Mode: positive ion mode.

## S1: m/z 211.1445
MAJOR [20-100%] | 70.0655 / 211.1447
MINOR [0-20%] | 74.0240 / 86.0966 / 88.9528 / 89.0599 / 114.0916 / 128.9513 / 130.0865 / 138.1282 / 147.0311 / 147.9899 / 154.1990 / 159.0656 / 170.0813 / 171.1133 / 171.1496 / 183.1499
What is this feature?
Mass differences fit CO to 183.1499. [M+H]+ of C11H18N2O2; a weak lead is Cyclo(proline-leucine), CC(C)CC1NC(=O)C2CCCN2C1=O or something close to it. tR 4.8 min.
Possible structures for C11H18N2O2 [M+H]+ (probability): 39% Cyclo(proline-leucine), CC(C)CC1NC(=O)C2CCCN2C1=O; 61% not listed

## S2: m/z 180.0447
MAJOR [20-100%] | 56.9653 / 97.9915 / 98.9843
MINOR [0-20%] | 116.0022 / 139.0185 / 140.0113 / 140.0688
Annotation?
Probably not a sample metabolite as such: calcium adduct ion, CaC6H10N3O+. tR 4.9 min.

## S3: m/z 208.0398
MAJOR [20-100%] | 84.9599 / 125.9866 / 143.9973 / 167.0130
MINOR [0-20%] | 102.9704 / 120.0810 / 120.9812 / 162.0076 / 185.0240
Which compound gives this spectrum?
Probably not a sample metabolite as such: calcium adduct ion, CaC7H10N3O2+. tR 5.0 min.

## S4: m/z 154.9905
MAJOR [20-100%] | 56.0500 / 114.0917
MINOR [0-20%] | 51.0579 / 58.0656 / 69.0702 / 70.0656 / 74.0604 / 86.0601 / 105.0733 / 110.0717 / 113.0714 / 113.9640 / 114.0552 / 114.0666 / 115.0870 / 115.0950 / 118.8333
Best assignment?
Unassigned. tR 5.0 min.

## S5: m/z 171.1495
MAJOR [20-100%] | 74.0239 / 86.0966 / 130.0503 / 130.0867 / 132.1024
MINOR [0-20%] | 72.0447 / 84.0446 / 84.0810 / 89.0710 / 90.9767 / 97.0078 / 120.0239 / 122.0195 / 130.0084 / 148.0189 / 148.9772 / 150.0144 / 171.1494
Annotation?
Ion formula C9H19N2O+; adduct and structure open. May be an in-source fragment. Much of the strong signal is not assigned to this ion. tR 5.0 min.

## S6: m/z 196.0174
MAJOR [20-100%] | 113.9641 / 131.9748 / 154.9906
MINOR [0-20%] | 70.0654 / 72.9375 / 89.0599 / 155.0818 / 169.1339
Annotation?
Reads as inorganic or metal-containing ion. tR 5.0 min.

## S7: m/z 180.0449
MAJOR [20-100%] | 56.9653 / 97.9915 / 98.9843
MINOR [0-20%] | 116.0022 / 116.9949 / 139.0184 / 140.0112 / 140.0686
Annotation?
Probably not a sample metabolite as such: calcium adduct ion, CaC6H10N3O+. tR 5.1 min.

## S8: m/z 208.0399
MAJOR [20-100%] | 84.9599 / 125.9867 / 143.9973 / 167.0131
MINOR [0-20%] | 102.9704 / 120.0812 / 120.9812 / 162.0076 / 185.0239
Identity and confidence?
Probably not a sample metabolite as such: calcium adduct ion, CaC7H10N3O2+. tR 5.2 min.

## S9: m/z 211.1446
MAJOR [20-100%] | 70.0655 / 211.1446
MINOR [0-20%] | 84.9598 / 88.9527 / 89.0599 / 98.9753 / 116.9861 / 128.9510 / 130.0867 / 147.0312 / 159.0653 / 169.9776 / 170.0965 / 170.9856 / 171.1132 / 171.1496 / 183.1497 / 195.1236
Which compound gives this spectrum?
Mass differences fit CO to 183.1497. Tentative composition C11H19N2O2+. tR 5.2 min.

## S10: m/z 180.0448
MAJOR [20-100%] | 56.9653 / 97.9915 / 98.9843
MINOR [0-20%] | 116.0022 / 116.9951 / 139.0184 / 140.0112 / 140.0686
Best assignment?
Probably not a sample metabolite as such: calcium adduct ion, CaC6H10N3O+. tR 5.2 min.

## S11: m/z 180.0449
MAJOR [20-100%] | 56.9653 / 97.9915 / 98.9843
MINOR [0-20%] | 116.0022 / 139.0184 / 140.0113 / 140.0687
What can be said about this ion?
Probably not a sample metabolite as such: calcium adduct ion, CaC6H10N3O+. tR 5.4 min.

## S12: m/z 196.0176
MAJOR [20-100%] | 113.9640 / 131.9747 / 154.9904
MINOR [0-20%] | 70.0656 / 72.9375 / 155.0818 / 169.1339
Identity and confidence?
Reads as inorganic or metal-containing ion. tR 5.4 min.

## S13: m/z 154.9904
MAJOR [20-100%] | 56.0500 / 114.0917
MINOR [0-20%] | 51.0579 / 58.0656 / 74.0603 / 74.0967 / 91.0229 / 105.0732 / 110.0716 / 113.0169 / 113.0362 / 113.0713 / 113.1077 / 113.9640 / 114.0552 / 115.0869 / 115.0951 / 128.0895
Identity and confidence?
Not annotated. tR 5.5 min.

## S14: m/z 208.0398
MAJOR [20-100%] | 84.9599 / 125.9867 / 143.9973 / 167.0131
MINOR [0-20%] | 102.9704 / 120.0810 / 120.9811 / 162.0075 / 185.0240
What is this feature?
Probably not a sample metabolite as such: calcium adduct ion, CaC7H10N3O2+. tR 5.5 min.

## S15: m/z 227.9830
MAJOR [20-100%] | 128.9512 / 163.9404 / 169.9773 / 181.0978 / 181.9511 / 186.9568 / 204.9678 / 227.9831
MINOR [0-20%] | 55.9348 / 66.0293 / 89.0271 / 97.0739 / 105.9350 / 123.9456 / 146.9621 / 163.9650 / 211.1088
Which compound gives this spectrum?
Reads as inorganic or metal-containing ion. tR 5.5 min.

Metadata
Organism or sample type: Staphylococcus aureus
Acquired on: Q Exactive
Preparation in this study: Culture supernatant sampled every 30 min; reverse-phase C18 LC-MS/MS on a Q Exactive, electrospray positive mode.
This injection: time: 150 min; material: culture supernatant; strain: USA300; method: C18 reverse phase, positive ESI, Q Exactive; medium: RPMI + 10% LB
Dataset: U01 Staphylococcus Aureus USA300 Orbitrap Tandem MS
Keywords: RPMI, CA-MHB, Exometabolomics
MassIVE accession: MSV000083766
